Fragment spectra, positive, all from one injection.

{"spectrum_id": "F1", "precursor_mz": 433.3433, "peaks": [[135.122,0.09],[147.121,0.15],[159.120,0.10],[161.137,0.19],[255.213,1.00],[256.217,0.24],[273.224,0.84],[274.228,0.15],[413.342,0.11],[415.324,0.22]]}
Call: Candidate ion formulas, none certain: C26H45N2O3+ 0.16. It comes off at 7.2 min.

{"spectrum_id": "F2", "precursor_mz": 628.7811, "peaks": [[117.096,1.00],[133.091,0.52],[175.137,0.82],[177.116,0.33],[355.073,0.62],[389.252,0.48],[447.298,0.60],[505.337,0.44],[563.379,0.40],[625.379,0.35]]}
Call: Likely siloxane background ion. This scan alone may not settle the call. It comes off at 9.0 min.

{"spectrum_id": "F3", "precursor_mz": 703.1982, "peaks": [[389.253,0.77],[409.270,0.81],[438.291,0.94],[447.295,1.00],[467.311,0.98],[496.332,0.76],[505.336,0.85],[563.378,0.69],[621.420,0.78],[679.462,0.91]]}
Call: No confident match or formula. It comes off at 11.6 min.

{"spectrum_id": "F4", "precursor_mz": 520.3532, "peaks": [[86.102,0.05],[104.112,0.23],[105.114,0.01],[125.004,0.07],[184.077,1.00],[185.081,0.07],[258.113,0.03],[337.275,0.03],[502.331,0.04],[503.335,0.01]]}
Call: Candidate ion formulas, none certain: C30H51NO4P+ 0.63. If right, neutral C30H50NO4P, [M+H]+. It comes off at 6.5 min.

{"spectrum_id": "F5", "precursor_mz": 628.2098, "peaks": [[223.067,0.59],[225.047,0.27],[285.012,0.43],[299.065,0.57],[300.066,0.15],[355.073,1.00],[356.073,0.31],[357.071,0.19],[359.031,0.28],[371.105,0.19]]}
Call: Likely siloxane background ion. It comes off at 9.1 min.

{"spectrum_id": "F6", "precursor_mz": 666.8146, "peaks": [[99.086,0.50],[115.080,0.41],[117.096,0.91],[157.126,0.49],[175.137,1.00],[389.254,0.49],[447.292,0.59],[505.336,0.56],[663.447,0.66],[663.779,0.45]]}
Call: Likely inorganic or metal-containing ion. This scan alone may not settle the call. It comes off at 10.0 min.

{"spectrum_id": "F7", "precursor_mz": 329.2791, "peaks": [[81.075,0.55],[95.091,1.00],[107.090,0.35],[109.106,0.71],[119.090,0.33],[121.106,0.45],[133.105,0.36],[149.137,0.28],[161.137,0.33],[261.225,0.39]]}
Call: Unassigned. It comes off at 6.6 min.

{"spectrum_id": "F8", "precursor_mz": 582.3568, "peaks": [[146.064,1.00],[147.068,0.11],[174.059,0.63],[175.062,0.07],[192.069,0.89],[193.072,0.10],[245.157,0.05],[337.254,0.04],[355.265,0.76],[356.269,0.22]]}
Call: Best ion formula, uncertain: C30H50N3O6S+. The selected precursor is its M+2 isotope peak. It comes off at 6.3 min.

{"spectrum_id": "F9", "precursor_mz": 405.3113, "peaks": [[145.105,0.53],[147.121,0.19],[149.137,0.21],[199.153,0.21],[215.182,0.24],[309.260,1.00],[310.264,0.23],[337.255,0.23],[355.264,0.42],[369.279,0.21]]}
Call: Best ion formula, uncertain: C27H42NaO+. Another ion of the same compound would help confirm this. Some main peaks are unassigned, so the spectrum may be mixed. It comes off at 6.8 min.

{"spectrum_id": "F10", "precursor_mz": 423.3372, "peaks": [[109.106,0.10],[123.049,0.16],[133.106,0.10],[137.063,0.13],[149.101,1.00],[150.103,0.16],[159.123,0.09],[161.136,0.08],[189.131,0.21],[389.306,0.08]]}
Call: Unknown. It comes off at 6.3 min.

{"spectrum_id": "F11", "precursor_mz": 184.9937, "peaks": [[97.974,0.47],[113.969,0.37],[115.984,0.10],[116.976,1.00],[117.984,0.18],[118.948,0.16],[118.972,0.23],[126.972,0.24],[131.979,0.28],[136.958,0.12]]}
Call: Likely inorganic or metal-containing ion. It comes off at 12.5 min.

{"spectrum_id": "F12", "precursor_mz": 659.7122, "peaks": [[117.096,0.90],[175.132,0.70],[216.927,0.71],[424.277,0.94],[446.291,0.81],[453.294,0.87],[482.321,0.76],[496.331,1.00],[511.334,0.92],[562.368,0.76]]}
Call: Likely inorganic or metal-containing ion. This scan alone may not settle the call. It comes off at 12.2 min.

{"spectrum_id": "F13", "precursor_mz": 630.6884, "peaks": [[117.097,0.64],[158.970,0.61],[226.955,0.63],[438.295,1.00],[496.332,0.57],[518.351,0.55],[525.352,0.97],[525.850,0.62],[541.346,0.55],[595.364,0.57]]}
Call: Likely inorganic or metal-containing ion. This scan alone may not settle the call. It comes off at 11.7 min.

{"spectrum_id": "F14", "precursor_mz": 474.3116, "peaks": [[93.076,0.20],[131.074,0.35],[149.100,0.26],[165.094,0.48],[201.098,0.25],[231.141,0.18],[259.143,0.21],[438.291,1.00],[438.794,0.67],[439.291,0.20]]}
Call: Precursor loses 2 H2O to 438.291. It comes off at 7.2 min.

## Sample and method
Source: Mus musculus
Mass spectrometer: impact
Run details: infection phase: post; material: feces; extract: 50% methanol; treatment: uninfected control; latitude and longitude as deposited: 32.84 N, 117.26 W; method: LC-MS C18 positive ESI, maXis Impact; time: day 90 post-infection; health: healthy
Accession: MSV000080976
